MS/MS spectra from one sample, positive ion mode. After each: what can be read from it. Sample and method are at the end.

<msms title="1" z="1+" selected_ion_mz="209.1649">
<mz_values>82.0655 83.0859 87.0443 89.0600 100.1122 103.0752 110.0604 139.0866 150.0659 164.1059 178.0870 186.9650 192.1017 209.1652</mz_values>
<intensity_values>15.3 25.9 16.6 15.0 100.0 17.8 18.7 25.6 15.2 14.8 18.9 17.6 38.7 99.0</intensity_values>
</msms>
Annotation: Ion formula probably C12H21N2O+. Confidence 0.88. Eluted at 161 s.

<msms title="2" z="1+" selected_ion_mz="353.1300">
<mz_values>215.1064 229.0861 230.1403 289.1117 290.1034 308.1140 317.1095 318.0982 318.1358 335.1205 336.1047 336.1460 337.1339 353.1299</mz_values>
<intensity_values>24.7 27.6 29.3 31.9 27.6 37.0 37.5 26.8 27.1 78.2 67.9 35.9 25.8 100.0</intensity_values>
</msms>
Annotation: Precursor loses NH3 to 336.1047, H2O to 335.1205, 2 H2O to 317.1095. Ion formula probably C20H18FN2O3+. Confidence 0.58. Eluted at 168 s.
Structure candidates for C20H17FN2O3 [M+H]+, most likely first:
NC(=O)c1cc(C(O)CO)cc(-c2ccc(-c3ccc(F)cc3)cc2)n1 0.07
NC(=O)c1cc(-c2ccc(-c3ccc(F)cc3)cc2)cc(C(O)CO)n1 0.03
other 0.90

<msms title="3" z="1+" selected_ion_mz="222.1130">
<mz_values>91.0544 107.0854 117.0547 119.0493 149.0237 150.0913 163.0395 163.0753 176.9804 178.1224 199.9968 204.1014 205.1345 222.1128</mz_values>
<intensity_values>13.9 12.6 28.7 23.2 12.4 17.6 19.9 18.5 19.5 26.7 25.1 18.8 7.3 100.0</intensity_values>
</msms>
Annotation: Precursor loses CO2 to 178.1224, C3H9N to 163.0395. Fragment formulas: 178.1224 C11H16NO+, 119.0493 C8H7O+, 117.0547 C5H9O3+. Ion C12H16NO3+, likely [M+H]+ of C12H15NO3; structure open. Confidence 0.81. Eluted at 166 s.

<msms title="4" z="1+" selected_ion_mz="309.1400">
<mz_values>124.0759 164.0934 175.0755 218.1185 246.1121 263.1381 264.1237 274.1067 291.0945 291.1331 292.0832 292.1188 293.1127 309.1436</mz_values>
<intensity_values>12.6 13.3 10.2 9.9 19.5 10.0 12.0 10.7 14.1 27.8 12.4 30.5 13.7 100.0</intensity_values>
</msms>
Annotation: Likely calcium adduct ion: CaC12H29O4S+. Confidence 0.65. Eluted at 167 s.

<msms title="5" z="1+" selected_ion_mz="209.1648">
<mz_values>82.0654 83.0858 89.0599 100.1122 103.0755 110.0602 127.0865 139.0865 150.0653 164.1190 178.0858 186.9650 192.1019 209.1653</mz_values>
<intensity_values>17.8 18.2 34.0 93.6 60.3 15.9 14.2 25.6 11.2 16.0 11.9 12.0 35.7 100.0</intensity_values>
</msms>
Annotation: Fragments: 139.0865 C7H11N2O+, 100.1122 C6H14N+, 83.0858 C6H11+, 82.0654 C5H8N+. Ion formula probably C12H21N2O+. Confidence 0.80. Eluted at 166 s.

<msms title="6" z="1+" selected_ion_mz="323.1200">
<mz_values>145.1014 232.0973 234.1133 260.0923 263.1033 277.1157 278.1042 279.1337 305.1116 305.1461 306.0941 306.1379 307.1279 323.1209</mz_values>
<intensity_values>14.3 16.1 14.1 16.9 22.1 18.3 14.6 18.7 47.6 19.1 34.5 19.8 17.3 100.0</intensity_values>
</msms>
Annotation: Precursor loses NH3 to 306.0941, CH2O2 to 277.1157. Small ions: 145.1014 C11H13+. Tentative formulas, best first: C13H20N2NaO6+, score 0.17. Eluted at 165 s.

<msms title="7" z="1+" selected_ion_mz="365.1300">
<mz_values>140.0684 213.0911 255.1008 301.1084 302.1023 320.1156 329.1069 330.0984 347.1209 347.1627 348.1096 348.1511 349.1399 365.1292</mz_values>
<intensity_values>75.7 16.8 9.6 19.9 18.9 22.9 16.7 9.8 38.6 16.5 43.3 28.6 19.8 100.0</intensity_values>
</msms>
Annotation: Precursor loses H2O to 347.1209. Eluted at 168 s.

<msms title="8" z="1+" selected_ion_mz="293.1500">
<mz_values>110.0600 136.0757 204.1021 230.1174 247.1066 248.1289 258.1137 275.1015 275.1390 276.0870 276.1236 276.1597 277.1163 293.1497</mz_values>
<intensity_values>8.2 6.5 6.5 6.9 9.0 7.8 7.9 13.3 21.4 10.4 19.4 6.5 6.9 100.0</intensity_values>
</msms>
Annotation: Precursor loses NH3 to 276.1236, H2O to 275.1390, H2O + NH3 to 258.1137, CH3NO to 248.1289. Main product ions: 276.1236 C15H18NO4+, 275.1390 C15H19N2O3+. Ion C15H21N2O4+, likely [M+H]+ of C15H20N2O4; structure open. Confidence 0.86. Eluted at 168 s.
Structure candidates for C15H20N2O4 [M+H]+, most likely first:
Bripiodionen, CC(C)C1OC(=C2C(=O)C(CC(N)=O)N=C2O)C=CC1C 0.06
Fusarochromanone, CC1(C)CC(=O)c2c(ccc(C(=O)CC(N)CO)c2N)O1 0.05
other 0.89

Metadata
Source given for the study: environmental samples
Acquired on: Q Exactive
Study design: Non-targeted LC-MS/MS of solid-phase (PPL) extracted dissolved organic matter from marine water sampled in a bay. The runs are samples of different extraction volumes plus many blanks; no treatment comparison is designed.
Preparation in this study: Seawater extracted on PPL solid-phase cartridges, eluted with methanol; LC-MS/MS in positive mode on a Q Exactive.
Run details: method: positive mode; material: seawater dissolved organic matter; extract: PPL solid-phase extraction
Study: Marine DOM Hawaii K-Bay Survey
